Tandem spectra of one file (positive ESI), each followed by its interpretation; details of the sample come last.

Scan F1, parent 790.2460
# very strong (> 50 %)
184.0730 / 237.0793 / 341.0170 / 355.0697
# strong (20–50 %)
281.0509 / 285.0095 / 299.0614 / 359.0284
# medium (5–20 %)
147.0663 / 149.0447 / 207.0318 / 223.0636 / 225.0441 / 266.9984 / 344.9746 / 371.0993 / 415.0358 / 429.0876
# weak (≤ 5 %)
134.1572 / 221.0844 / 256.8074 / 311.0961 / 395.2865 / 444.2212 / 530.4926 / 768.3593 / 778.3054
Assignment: Fragments with one fitting formula: 149.0447 C5H9O5+, 147.0663 C7H7N4+. RT 17.2 min.

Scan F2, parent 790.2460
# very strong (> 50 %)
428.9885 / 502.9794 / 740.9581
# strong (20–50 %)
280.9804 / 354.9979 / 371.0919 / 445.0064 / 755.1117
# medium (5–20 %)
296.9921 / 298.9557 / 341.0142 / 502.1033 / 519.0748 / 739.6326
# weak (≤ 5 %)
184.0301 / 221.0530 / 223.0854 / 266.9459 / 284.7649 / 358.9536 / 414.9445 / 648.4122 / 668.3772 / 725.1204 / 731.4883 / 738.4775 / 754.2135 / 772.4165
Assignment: Reads as siloxane background ion. A better scan would help confirm this. RT 17.2 min.

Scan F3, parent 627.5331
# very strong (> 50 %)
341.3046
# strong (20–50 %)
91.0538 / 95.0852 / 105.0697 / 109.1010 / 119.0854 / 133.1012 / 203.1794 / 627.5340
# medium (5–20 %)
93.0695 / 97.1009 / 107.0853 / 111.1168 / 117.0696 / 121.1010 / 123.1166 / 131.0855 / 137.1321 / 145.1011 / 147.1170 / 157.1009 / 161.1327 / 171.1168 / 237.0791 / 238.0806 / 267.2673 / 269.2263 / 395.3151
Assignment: Best ion formula, uncertain: C41H71O4+. RT 17.2 min.
Peak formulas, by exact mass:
627.5340 = C41H71O4+ precursor
395.3151 = C24H43O4+
341.3046 = C21H41O3+
269.2263 = C20H29+
267.2673 = C18H35O+
203.1794 = C15H23+
171.1168 = C13H15+
161.1327 = C12H17+
157.1009 = C12H13+
147.1170 = C11H15+
145.1011 = C11H13+
137.1321 = C10H17+
133.1012 = C10H13+
131.0855 = C10H11+
123.1166 = C9H15+
121.1010 = C9H13+
119.0854 = C9H11+
117.0696 = C9H9+
111.1168 = C8H15+
109.1010 = C8H13+
107.0853 = C8H11+
105.0697 = C8H9+
97.1009 = C7H13+
95.0852 = C7H11+
93.0695 = C7H9+
91.0538 = C7H7+

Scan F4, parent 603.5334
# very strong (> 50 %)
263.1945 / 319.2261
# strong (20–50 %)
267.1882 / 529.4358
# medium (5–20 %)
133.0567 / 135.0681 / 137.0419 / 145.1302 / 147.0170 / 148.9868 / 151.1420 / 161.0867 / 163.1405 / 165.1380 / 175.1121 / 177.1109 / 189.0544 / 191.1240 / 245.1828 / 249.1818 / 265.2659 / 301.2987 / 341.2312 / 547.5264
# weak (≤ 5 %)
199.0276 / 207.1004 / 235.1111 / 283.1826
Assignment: Best ion formula, uncertain: C39H71O4+. A better scan would help confirm this. RT 17.2 min.

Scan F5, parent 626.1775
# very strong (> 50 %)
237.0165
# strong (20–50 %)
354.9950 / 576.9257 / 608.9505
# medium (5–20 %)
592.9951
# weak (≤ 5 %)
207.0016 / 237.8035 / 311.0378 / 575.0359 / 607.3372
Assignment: Reads as siloxane background ion. A better scan would help confirm this. RT 17.4 min.

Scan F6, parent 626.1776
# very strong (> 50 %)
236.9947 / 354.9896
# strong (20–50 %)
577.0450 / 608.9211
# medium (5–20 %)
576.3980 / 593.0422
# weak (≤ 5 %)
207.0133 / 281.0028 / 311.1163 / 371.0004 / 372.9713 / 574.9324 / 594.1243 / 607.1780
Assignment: Reads as siloxane background ion. A better scan would help confirm this. RT 17.6 min.

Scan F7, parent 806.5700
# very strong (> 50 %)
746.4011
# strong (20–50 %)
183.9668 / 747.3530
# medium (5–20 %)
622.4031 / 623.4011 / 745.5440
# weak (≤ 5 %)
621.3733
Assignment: Best ion formula, uncertain: C46H81NO8P+. A better scan would help confirm this. Much of the strong signal is not assigned to this ion. RT 17.6 min.

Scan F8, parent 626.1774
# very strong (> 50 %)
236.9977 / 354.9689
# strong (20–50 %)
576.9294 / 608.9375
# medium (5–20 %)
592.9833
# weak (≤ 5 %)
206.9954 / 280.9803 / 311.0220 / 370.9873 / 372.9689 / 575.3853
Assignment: Reads as siloxane background ion. A better scan would help confirm this. RT 17.7 min.

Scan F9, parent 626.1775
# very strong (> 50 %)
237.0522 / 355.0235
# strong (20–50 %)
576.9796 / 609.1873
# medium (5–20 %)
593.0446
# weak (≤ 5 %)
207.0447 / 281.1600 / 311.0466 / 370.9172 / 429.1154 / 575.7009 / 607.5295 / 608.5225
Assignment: Reads as siloxane background ion. A better scan would help confirm this. RT 17.9 min.

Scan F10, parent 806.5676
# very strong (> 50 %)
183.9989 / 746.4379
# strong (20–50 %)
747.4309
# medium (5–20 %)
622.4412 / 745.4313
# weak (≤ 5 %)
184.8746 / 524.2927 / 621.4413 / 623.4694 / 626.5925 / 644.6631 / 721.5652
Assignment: Best ion formula, uncertain: C46H81NO8P+. A better scan would help confirm this. RT 18.0 min.

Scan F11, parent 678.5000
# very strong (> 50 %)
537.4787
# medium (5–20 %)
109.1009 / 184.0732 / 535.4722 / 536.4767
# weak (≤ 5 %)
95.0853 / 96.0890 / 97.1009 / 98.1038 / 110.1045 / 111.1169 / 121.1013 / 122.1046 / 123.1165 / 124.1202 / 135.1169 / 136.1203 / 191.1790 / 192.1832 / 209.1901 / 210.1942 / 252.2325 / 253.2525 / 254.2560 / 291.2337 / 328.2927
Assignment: Best ion formula, uncertain: C44H69ClNO2+. A better scan would help confirm this. RT 18.0 min.

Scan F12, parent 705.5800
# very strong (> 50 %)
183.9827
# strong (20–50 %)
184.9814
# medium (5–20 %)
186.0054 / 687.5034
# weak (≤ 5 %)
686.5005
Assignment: Best ion formula, uncertain: C40H82O7P+. A better scan would help confirm this. Much of the strong signal is not assigned to this ion. RT 18.2 min.

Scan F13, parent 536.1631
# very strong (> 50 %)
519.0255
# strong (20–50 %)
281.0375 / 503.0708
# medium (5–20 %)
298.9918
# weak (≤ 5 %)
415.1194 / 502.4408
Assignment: Reads as siloxane background ion. A better scan would help confirm this. RT 18.4 min.

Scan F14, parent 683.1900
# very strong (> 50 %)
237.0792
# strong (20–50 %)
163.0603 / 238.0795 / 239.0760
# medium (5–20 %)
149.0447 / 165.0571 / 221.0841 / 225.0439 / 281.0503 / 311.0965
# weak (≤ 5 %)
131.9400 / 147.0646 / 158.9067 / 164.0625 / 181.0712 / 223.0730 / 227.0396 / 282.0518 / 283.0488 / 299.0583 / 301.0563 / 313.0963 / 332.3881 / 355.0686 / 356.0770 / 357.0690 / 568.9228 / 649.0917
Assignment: Fragments with one fitting formula: 163.0603 C6H11O5+, 149.0447 C5H9O5+. RT 18.5 min.

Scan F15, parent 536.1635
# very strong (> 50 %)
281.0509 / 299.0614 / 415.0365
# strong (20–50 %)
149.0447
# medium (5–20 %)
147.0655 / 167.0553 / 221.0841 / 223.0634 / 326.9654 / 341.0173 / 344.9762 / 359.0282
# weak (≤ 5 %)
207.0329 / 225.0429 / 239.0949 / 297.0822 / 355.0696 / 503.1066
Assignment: Fragments with one fitting formula: 149.0447 C5H9O5+, 147.0655 C6H11O4+. RT 18.6 min.

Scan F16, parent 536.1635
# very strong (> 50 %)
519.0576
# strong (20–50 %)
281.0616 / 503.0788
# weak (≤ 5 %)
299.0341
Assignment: Reads as siloxane background ion. A better scan would help confirm this. RT 18.6 min.

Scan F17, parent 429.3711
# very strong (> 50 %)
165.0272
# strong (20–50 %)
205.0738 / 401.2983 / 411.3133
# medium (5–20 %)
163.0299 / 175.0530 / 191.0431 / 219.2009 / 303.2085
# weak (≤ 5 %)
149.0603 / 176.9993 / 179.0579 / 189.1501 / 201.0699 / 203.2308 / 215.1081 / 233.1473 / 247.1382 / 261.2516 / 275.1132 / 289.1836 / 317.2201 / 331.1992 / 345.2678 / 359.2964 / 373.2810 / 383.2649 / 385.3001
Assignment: Ion formula C29H49O2+; adduct and structure open. A better scan would help confirm this. Much of the strong signal is not assigned to this ion. RT 18.9 min.

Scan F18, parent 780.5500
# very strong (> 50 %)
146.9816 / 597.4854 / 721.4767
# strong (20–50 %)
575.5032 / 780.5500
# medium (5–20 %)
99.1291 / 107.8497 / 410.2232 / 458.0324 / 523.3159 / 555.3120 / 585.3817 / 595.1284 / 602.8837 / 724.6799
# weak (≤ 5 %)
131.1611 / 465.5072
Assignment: Likely formula C42H80NO8P ([M+Na]+, ion C42H80NNaO8P+). Likely class: Glycerophospholipids. RT 18.9 min.
Peak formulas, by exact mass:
780.5500 = C42H80NNaO8P+ precursor
721.4767 = C39H71NaO8P+ (C3H9N lost)
575.5032 = C37H67O4+
523.3159 = C27H49NaO6P+
146.9816 = C2H5NaO4P+

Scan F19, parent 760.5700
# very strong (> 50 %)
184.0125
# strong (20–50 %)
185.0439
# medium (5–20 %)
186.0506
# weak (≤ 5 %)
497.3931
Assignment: Best ion formula, uncertain: C45H78NO8+. A better scan would help confirm this. Much of the strong signal is not assigned to this ion. RT 19.2 min.

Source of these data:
Acquired on: LTQ Velos ETD
Method: LC-MS/MS lipidomics, positive mode
Run type: pooled QC
Project: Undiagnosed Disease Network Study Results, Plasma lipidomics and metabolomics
